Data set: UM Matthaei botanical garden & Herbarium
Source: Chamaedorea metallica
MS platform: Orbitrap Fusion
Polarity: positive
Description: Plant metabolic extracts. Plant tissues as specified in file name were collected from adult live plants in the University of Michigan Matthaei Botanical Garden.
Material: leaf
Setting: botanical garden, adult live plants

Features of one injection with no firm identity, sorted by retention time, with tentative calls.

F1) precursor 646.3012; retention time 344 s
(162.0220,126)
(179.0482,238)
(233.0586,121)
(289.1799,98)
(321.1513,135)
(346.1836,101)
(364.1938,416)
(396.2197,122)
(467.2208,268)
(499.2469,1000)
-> No formula scored well. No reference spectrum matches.

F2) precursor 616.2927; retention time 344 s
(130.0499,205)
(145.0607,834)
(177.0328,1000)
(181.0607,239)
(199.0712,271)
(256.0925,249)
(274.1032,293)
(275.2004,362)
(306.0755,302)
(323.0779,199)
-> Best ion formula, uncertain: C29H46NO13+. A better scan would help confirm this.

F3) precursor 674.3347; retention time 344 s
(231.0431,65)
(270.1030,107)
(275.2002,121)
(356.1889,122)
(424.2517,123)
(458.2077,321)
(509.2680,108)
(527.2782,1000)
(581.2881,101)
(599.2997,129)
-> Best ion formula, uncertain: C32H52NO14+. A better scan would help confirm this. Some main peaks are unassigned, so the spectrum may be mixed.

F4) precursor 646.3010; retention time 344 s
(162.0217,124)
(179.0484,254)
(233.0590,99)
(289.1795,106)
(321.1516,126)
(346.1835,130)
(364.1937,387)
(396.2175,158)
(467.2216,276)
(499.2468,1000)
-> No formula scored well. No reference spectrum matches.

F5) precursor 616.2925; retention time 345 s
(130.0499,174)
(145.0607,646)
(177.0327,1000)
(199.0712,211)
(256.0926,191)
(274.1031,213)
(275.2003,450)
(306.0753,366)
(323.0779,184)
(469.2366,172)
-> By mass alone: 145.0607 C5H9N2O3+, 130.0499 C5H8NO3+. No formula scored well. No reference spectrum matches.

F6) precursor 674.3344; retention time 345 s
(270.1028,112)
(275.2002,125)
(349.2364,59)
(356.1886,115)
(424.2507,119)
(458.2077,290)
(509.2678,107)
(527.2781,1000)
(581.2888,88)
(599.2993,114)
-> Best ion formula, uncertain: C32H52NO14+. A better scan would help confirm this. Some main peaks are unassigned, so the spectrum may be mixed.

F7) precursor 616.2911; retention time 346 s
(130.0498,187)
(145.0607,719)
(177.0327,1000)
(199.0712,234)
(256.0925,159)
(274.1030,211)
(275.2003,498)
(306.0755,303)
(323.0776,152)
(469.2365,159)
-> By mass alone: 145.0607 C5H9N2O3+, 130.0498 C5H8NO3+. No formula scored well. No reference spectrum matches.

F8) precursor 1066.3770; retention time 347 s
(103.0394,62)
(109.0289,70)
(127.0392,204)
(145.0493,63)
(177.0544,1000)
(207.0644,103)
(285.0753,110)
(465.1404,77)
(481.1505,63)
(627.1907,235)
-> By mass alone: 109.0289 C6H5O2+, 103.0394 C4H7O3+. No formula scored well. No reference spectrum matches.

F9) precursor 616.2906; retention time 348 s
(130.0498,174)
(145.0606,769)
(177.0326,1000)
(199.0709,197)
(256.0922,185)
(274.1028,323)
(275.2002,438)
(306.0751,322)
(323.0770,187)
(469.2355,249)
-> By mass alone: 145.0606 C5H9N2O3+, 130.0498 C5H8NO3+. No formula scored well. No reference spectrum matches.

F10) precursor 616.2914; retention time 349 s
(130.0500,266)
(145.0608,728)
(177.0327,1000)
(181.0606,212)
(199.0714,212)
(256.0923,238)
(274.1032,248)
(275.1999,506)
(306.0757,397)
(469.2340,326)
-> By mass alone: 145.0608 C5H9N2O3+, 130.0500 C5H8NO3+. No formula scored well. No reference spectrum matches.

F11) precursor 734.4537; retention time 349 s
(89.0602,284) [C4H9O2+]
(133.0859,208) [C6H13O3+]
(177.1115,55) [C8H17O4+]
(215.1277,1000) [C11H19O4+]
(259.1537,221) [C13H23O5+]
(303.1796,177) [C15H27O6+]
(336.8249,54)
(336.8626,46)
(347.2076,80) [C17H31O7+]
-> Ion C33H68NO16+, likely [M+NH4]+ of C33H64O16; structure open. (p = 0.86)

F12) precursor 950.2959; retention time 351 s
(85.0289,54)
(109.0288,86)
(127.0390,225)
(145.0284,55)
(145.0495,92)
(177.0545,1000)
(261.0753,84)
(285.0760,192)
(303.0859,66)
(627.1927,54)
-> By mass alone: 109.0288 C6H5O2+, 85.0289 C4H5O2+. No formula scored well. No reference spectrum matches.

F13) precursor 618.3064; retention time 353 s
(145.0607,1000) [C5H9N2O3+]
(177.0328,954) [C5H9N2O3S+]
(181.0606,276) [C8H9N2O3+]
(199.0712,292) [C8H11N2O4+]
(256.0927,312) [C10H14N3O5+]
(274.1033,308) [C10H16N3O6+]
(277.2160,824) [C18H29O2+]
(295.2261,306)
(306.0753,432)
(471.2527,331) [C23H39N2O6S+ loss of C5H9NO4]
-> Ion C28H48N3O10S+, likely [M+H]+ of C28H47N3O10S; structure open. Likely class: Carboxylic acids and derivatives. (p = 0.80).
Chance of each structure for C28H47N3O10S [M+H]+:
- CCCCCC=CC(C=CCCCCCCCC(=O)O)OOSCC(NC(=O)CCC(N)C(=O)O)C(=O)NCC(=O)O, p=0.20
- something else, p=0.80

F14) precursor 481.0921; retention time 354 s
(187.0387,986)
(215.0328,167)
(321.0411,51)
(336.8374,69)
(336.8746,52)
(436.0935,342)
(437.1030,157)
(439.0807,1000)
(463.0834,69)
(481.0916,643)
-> Mass differences fit C2H2O to 439.0807, CO2 to 437.1030. Candidate ion formulas, none certain: C20H21N2O10S+ (82% of fragment height). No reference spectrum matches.

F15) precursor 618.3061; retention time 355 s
(130.0499,208) [C5H8NO3+]
(145.0607,943) [C5H9N2O3+]
(177.0327,1000) [C5H9N2O3S+]
(199.0712,289) [C8H11N2O4+]
(256.0924,242) [C10H14N3O5+]
(274.1033,325) [C10H16N3O6+]
(277.2160,888) [C18H29O2+]
(295.2264,342) [C18H31O3+]
(306.0754,356)
(323.0781,274) [C15H15O8+]
-> Ion C28H48N3O10S+, likely [M+H]+ of C28H47N3O10S; structure open. Likely class: Carboxylic acids and derivatives. (p = 0.80).
Chance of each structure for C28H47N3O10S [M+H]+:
- CCCCCC=CC(C=CCCCCCCCC(=O)O)OOSCC(NC(=O)CCC(N)C(=O)O)C(=O)NCC(=O)O, p=0.20
- something else, p=0.80

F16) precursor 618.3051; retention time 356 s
(145.0607,1000) [C5H9N2O3+]
(177.0327,894) [C5H9N2O3S+]
(181.0606,221) [C8H9N2O3+]
(199.0710,352) [C8H11N2O4+]
(256.0922,260)
(274.1027,345)
(277.2160,889) [C18H29O2+]
(295.2263,362) [C18H31O3+]
(306.0747,330) [C10H16N3O6S+]
(323.0775,240)
-> Ion C28H48N3O10S+, likely [M+H]+ of C28H47N3O10S; structure open. (p = 0.80).
Chance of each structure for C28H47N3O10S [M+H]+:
- CCCCCC=CC(C=CCCCCCCCC(=O)O)OOSCC(NC(=O)CCC(N)C(=O)O)C(=O)NCC(=O)O, p=0.20
- something else, p=0.80

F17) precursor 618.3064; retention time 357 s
(145.0605,1000) [C5H9N2O3+]
(177.0329,917)
(181.0612,270) [C8H9N2O3+]
(199.0712,298) [C8H11N2O4+]
(256.0931,383) [C10H14N3O5+]
(274.1027,292)
(277.2162,664) [C18H29O2+]
(295.2276,381) [C18H31O3+]
(306.0754,377)
(323.0768,346)
-> Ion C28H48N3O10S+, likely [M+H]+ of C28H47N3O10S; structure open. Likely class: Carboxylic acids and derivatives. (p = 0.80).
Chance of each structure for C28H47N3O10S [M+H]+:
- CCCCCC=CC(C=CCCCCCCCC(=O)O)OOSCC(NC(=O)CCC(N)C(=O)O)C(=O)NCC(=O)O, p=0.20
- something else, p=0.80

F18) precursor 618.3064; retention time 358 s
(145.0607,1000) [C5H9N2O3+]
(177.0327,886) [C5H9N2O3S+]
(181.0608,287) [C8H9N2O3+]
(199.0712,314) [C8H11N2O4+]
(256.0926,338) [C10H14N3O5+]
(274.1032,309) [C10H16N3O6+]
(277.2160,644) [C18H29O2+]
(295.2263,480) [C18H31O3+]
(306.0761,343)
(471.2526,310) [C23H39N2O6S+ loss of C5H9NO4]
-> Ion C28H48N3O10S+, likely [M+H]+ of C28H47N3O10S; structure open. (p = 0.80).
Chance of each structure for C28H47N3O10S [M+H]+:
- CCCCCC=CC(C=CCCCCCCCC(=O)O)OOSCC(NC(=O)CCC(N)C(=O)O)C(=O)NCC(=O)O, p=0.20
- something else, p=0.80

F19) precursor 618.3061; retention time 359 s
(145.0607,775) [C5H9N2O3+]
(177.0326,1000) [C5H9N2O3S+]
(181.0608,246) [C8H9N2O3+]
(256.0934,217) [C10H14N3O5+]
(274.1034,237) [C10H16N3O6+]
(277.2158,562) [C18H29O2+]
(295.2263,420) [C18H31O3+]
(306.0748,333) [C10H16N3O6S+]
(323.0774,293)
(471.2528,265) [C23H39N2O6S+ loss of C5H9NO4]
-> Ion C28H48N3O10S+, likely [M+H]+ of C28H47N3O10S; structure open. Likely class: Carboxylic acids and derivatives. (p = 0.79).
Chance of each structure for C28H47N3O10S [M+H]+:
- CCCCCC=CC(C=CCCCCCCCC(=O)O)OOSCC(NC(=O)CCC(N)C(=O)O)C(=O)NCC(=O)O, p=0.19
- something else, p=0.81

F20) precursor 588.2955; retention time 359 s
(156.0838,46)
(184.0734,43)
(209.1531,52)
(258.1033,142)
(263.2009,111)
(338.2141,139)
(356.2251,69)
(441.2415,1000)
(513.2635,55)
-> Candidate ion formulas, none certain: C30H47NNaO7S+ (100% of fragment height). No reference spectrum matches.

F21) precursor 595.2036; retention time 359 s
(121.0650,116) [C8H9O+]
(133.0648,41) [C9H9O+]
(147.0807,107) [C10H11O+]
(161.0597,377) [C10H9O2+]
(169.0857,409) [C9H13O3+]
(181.0859,83) [C10H13O3+]
(301.1432,1000) [C18H21O4+]
(329.1381,544) [C19H21O5+]
(336.8643,47)
-> Best ion formula, uncertain: C28H35O14+. (p = 0.75)

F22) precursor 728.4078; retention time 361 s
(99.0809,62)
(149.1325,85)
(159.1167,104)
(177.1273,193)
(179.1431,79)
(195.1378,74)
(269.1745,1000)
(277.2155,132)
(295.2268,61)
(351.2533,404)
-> Candidate ion formulas, none certain: C33H62NO16+ (97% of fragment height). Top candidate: [M+NH4]+ of C33H58O16. Under C33H62NO16+: assigned ions: 351.2533 C21H35O4+, 295.2268 C18H31O3+, 277.2155 C18H29O2+, 269.1745 C15H25O4+, 195.1378 C12H19O2+, 179.1431 C12H19O+, 177.1273 C12H17O+, 159.1167 C12H15+, 149.1325 C11H17+, 99.0809 C6H11O+. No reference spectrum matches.

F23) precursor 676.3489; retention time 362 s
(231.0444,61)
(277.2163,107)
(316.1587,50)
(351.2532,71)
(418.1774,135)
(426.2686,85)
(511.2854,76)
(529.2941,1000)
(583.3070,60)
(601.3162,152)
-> Mass differences fit C2H5NO2 to 601.3162. Candidate ion formulas, none certain: C39H50NO9+ (85% of fragment height). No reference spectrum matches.

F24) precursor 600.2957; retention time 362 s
(231.0432,44)
(270.1030,106) [C18H12N3+]
(275.2003,96) [C18H27O2+]
(282.1519,112) [C15H24NO2S+]
(350.2145,107) [C20H32NO2S+]
(368.2253,109) [C20H34NO3S+]
(384.1709,383) [C15H30NO8S+]
(385.1790,62) [C18H29N2O5S+]
(453.2414,1000)
(525.2624,80) [C26H41N2O7S+ loss of C2H5NO2]
-> Ion C28H46N3O9S+, likely [M+H]+ of C28H45N3O9S; structure open. Likely class: Carboxylic acids and derivatives. This ion alone may not settle the call. (p = 0.81)

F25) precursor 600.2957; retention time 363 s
(209.1536,52) [C13H21O2+]
(270.1030,120) [C18H12N3+]
(275.2004,108) [C18H27O2+]
(282.1520,101) [C15H24NO2S+]
(350.2145,118) [C20H32NO2S+]
(368.2252,115) [C20H34NO3S+]
(384.1709,330) [C15H30NO8S+]
(385.1789,57) [C18H29N2O5S+]
(453.2415,1000)
(525.2628,69) [C26H41N2O7S+ loss of C2H5NO2]
-> Ion C28H46N3O9S+, likely [M+H]+ of C28H45N3O9S; structure open. Likely class: Carboxylic acids and derivatives. This ion alone may not settle the call. (p = 0.81)

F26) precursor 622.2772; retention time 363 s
(221.0530,54) [C8H10N2NaO4+]
(278.0747,130)
(296.0847,45)
(349.1804,223)
(475.2231,71)
(493.2342,787) [C23H38N2NaO6S+ loss of C5H7NO3]
(577.2546,78) [C27H42N2NaO8S+ loss of CH3NO]
(604.2651,84) [C28H43N3NaO8S+ loss of H2O]
(605.2483,47) [C28H42N2NaO9S+ loss of NH3]
(622.2763,1000) [precursor]
-> Ion C28H45N3NaO9S+, likely [M+Na]+ of C28H45N3O9S; structure open. Likely class: Carboxylic acids and derivatives. (p = 0.86)

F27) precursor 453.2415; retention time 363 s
(168.0840,101)
(202.0407,27)
(216.0559,49)
(270.1030,266)
(271.1111,56)
(282.1519,328)
(350.2137,48) [C23H28NO2+ loss of C3H5NO3]
(384.1708,602)
(385.1781,113) [C21H25N2O5+ loss of C5H8]
(453.2413,1000) [precursor]
-> Best ion formula, uncertain: C26H33N2O5+. A better scan would help confirm this. (p = 0.57)

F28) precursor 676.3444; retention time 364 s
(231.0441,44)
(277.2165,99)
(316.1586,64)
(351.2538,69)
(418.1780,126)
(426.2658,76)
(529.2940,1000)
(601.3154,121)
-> Best ion formula, uncertain: C32H52NO14+. The selected precursor is its M+2 isotope peak.

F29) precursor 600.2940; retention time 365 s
(270.1030,69) [C18H12N3+]
(275.2006,83) [C18H27O2+]
(282.1514,46) [C15H24NO2S+]
(344.1397,46) [C12H26NO8S+]
(350.2141,123) [C20H32NO2S+]
(368.2239,72)
(384.1713,165) [C15H30NO8S+]
(453.2413,1000)
(525.2643,71) [C26H41N2O7S+ loss of C2H5NO2]
-> Ion C28H46N3O9S+, likely [M+H]+ of C28H45N3O9S; structure open. Likely class: Carboxylic acids and derivatives. This ion alone may not settle the call. (p = 0.81)

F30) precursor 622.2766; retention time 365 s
(221.0528,74) [C8H10N2NaO4+]
(278.0736,131)
(279.0577,35)
(349.1814,170)
(418.2029,35)
(475.2239,58) [C23H36N2NaO5S+ loss of C5H9NO4]
(493.2339,691) [C23H38N2NaO6S+ loss of C5H7NO3]
(577.2518,75)
(604.2617,84)
(622.2757,1000) [precursor]
-> Ion C28H45N3NaO9S+, likely [M+Na]+ of C28H45N3O9S; structure open. Likely class: Carboxylic acids and derivatives. (p = 0.86)
